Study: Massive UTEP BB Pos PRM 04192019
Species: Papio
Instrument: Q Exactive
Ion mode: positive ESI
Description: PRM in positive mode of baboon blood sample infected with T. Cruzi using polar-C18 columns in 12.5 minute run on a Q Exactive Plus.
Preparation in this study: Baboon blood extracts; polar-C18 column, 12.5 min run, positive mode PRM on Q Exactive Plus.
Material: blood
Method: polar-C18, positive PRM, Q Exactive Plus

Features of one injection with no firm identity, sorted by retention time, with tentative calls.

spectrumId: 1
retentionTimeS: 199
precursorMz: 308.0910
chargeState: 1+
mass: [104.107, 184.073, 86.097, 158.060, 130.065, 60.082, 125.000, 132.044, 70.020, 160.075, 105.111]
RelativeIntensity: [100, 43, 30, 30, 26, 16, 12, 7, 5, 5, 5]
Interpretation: Fragments with one fitting formula: 104.107 C5H14NO+, 86.097 C5H12N+, 60.082 C3H10N+. Commonly read as 104.107 (choline), though other structures fit.

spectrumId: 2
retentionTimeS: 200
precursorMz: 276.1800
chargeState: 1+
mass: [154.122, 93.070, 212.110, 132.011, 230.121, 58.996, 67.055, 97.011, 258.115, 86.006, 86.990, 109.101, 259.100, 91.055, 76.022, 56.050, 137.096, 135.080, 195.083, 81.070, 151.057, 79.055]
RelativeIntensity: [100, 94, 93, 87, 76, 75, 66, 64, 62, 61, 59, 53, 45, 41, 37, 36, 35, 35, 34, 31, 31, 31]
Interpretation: Ion formula C13H26NO5+; adduct and structure open. A better scan would help confirm this.

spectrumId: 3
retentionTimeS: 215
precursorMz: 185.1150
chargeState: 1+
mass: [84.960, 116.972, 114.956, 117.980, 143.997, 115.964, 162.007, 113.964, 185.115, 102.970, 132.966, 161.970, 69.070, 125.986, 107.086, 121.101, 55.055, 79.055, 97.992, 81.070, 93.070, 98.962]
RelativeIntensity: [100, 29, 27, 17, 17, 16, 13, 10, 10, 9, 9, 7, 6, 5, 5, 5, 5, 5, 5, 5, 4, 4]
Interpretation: Likely inorganic or metal-containing ion. A better scan would help confirm this.

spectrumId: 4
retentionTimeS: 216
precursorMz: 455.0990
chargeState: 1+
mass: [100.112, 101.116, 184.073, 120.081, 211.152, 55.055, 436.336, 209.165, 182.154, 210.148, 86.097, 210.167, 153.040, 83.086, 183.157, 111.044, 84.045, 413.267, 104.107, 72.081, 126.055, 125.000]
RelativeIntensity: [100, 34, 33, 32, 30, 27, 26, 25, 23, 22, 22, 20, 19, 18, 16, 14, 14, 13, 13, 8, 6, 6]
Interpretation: Fragments with one fitting formula: 104.107 C5H14NO+, 100.112 C6H14N+, 86.097 C5H12N+, 84.045 C4H6NO+, 83.086 C6H11+, 72.081 C4H10N+, 55.055 C4H7+.

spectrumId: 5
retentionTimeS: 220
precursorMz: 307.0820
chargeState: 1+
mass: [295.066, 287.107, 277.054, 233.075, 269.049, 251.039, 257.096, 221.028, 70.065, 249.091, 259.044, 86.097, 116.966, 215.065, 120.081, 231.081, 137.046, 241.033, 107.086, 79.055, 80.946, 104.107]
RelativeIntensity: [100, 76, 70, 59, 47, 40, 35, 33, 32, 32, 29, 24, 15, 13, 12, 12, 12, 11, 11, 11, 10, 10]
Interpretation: Fragments with one fitting formula: 107.086 C8H11+, 104.107 C5H14NO+, 86.097 C5H12N+, 79.055 C6H7+, 70.065 C4H8N+. Commonly read as 70.065 (proline immonium), though other structures fit.

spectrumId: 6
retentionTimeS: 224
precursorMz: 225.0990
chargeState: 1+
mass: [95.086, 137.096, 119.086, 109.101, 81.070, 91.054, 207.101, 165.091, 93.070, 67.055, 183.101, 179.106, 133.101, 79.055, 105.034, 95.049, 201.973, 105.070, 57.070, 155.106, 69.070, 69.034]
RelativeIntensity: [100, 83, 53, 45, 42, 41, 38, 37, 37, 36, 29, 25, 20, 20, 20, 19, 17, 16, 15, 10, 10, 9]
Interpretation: Fragments with one fitting formula: 119.086 C9H11+, 109.101 C8H13+, 105.070 C8H9+, 95.086 C7H11+, 93.070 C7H9+, 91.054 C7H7+, 81.070 C6H9+, 79.055 C6H7+, 69.070 C5H9+, 67.055 C5H7+, 57.070 C4H9+. Commonly read as 91.054 (benzyl or tropylium), though other structures fit. Ranked ion formulas (unconfirmed): C9H13N4O3+ (score 0.26, explains 87%). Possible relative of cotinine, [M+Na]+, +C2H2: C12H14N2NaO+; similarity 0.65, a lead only.

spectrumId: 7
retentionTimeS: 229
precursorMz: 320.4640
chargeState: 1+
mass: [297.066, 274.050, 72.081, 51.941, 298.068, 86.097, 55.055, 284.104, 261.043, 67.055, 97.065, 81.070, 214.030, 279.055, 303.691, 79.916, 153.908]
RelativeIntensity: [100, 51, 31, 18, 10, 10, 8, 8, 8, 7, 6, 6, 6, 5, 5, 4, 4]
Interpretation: Fragments with one fitting formula: 86.097 C5H12N+, 81.070 C6H9+, 72.081 C4H10N+, 67.055 C5H7+, 55.055 C4H7+.

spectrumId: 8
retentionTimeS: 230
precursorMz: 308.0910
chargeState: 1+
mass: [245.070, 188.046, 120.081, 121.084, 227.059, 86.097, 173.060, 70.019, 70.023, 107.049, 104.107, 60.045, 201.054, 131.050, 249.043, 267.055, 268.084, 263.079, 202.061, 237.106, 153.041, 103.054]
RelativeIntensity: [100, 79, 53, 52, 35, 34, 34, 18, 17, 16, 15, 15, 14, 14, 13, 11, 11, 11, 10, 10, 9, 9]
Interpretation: Fragments with one fitting formula: 120.081 C8H10N+, 104.107 C5H14NO+, 103.054 C8H7+, 86.097 C5H12N+, 60.045 C2H6NO+. Commonly read as 120.081 (phenylalanine immonium), 86.097 (leucine or isoleucine immonium), though other structures fit. Ranked ion formulas (unconfirmed): C10H18N3O6S+ (score 0.10, explains 82%).

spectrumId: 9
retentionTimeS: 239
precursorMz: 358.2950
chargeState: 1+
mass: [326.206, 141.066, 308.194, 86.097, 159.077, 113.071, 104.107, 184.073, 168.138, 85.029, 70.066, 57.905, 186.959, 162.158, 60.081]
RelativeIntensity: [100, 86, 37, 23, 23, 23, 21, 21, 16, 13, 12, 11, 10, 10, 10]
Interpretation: Best ion formula, uncertain: C20H40NO4+. A better scan would help confirm this. Much of the strong signal is not assigned to this ion.

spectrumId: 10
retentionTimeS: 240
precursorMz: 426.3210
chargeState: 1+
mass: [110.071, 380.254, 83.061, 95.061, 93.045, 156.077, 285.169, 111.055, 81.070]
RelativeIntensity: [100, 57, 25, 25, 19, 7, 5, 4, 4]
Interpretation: Fragments with one fitting formula: 95.061 C5H7N2+, 83.061 C4H7N2+.

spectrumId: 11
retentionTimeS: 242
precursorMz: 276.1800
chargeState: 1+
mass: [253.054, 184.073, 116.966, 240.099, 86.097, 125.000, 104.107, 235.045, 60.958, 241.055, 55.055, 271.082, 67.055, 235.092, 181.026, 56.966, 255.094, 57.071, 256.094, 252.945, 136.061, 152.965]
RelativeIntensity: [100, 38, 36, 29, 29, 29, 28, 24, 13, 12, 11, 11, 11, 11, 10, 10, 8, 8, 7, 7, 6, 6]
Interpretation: Fragments with one fitting formula: 104.107 C5H14NO+, 86.097 C5H12N+, 67.055 C5H7+, 57.071 C4H9+, 55.055 C4H7+. Commonly read as 104.107 (choline), though other structures fit.

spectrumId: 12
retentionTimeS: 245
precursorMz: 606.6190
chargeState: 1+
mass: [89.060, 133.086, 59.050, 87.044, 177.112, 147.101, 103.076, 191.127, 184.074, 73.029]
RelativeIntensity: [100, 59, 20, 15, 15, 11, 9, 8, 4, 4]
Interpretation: Fragments with one fitting formula: 89.060 C4H9O2+, 87.044 C4H7O2+, 59.050 C3H7O+. Commonly read as 89.060 (polyethylene glycol unit), though other structures fit.

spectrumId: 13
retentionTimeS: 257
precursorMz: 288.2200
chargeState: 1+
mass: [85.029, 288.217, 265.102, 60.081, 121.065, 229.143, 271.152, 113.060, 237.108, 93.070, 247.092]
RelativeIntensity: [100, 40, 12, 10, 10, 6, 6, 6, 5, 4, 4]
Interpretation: Best ion formula, uncertain: C15H30NO4+.
Peak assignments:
288.217 C15H30NO4+ precursor
229.143 C12H21O4+ (loss of C3H9N)
121.065 C8H9O+
113.060 C6H9O2+
93.070 C7H9+
85.029 C4H5O2+
60.081 C3H10N+

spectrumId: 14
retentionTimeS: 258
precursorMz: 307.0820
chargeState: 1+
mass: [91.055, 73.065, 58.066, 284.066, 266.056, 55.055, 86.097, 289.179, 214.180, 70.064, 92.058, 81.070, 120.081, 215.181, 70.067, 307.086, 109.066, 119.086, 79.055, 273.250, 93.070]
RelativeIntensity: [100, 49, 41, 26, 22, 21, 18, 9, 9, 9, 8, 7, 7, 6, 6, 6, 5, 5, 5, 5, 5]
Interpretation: Ion formula C16H11N4O3+; adduct and structure open. A better scan would help confirm this.

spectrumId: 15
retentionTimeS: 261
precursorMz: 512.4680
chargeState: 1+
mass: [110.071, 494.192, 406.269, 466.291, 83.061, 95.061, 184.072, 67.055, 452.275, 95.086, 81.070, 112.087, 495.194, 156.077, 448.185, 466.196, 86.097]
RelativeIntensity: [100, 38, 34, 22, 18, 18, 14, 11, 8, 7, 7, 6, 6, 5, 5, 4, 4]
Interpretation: Fragments with one fitting formula: 95.086 C7H11+, 95.061 C5H7N2+, 83.061 C4H7N2+, 81.070 C6H9+, 67.055 C5H7+.

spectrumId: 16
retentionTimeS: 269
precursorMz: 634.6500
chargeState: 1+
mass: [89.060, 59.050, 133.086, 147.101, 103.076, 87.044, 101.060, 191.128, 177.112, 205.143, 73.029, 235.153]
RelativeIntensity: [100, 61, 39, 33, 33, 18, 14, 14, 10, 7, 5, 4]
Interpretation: Fragments with one fitting formula: 89.060 C4H9O2+, 87.044 C4H7O2+, 59.050 C3H7O+. Commonly read as 89.060 (polyethylene glycol unit), though other structures fit.

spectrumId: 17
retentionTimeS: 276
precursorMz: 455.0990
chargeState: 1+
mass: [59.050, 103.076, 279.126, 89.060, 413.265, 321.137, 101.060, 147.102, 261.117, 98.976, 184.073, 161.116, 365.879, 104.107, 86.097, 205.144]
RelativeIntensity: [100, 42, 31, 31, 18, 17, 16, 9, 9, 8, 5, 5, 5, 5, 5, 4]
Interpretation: Fragments with one fitting formula: 89.060 C4H9O2+, 59.050 C3H7O+. Commonly read as 89.060 (polyethylene glycol unit), though other structures fit.

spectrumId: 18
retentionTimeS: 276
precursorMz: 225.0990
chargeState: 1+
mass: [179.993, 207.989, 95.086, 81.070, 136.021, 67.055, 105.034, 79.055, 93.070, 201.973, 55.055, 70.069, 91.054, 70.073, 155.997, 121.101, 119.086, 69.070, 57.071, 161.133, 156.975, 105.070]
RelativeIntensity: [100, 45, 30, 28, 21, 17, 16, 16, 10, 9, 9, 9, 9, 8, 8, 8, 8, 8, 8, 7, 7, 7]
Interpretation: Fragments with one fitting formula: 119.086 C9H11+, 105.070 C8H9+, 95.086 C7H11+, 93.070 C7H9+, 91.054 C7H7+, 81.070 C6H9+, 79.055 C6H7+, 69.070 C5H9+, 67.055 C5H7+, 57.071 C4H9+, 55.055 C4H7+.

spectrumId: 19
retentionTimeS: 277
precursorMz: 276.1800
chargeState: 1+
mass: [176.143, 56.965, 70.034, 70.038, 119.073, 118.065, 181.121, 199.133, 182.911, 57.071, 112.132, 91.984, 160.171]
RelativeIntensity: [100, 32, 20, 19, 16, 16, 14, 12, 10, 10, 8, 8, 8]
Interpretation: Best ion formula, uncertain: C13H26NO5+. A better scan would help confirm this.
Peak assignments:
199.133 C11H19O3+ (loss of C2H7NO2)
181.121 C11H17O2+ (loss of C2H9NO3)
176.143 C12H18N+
160.171 C9H22NO+
118.065 C8H8N+
57.071 C4H9+

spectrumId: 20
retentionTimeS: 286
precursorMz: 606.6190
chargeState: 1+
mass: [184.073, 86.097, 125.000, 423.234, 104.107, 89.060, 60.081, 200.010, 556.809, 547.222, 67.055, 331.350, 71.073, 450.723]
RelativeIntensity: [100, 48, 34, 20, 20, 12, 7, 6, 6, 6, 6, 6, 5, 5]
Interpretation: Fragments with one fitting formula: 104.107 C5H14NO+, 89.060 C4H9O2+, 86.097 C5H12N+, 67.055 C5H7+, 60.081 C3H10N+. Commonly read as 104.107 (choline), though other structures fit.

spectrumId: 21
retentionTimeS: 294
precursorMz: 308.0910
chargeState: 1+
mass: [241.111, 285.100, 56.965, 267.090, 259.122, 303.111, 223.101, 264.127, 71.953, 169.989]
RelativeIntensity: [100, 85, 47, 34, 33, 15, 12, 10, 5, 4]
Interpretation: Likely metal adduct ion.

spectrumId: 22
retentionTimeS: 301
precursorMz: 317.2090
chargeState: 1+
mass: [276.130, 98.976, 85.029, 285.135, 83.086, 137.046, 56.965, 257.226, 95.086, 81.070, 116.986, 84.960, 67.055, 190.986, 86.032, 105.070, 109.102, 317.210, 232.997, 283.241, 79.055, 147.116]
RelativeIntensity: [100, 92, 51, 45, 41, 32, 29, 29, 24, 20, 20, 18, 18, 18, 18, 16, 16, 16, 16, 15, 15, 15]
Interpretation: Ion formula C20H29O3+; adduct and structure open. A better scan would help confirm this. Much of the strong signal is not assigned to this ion.
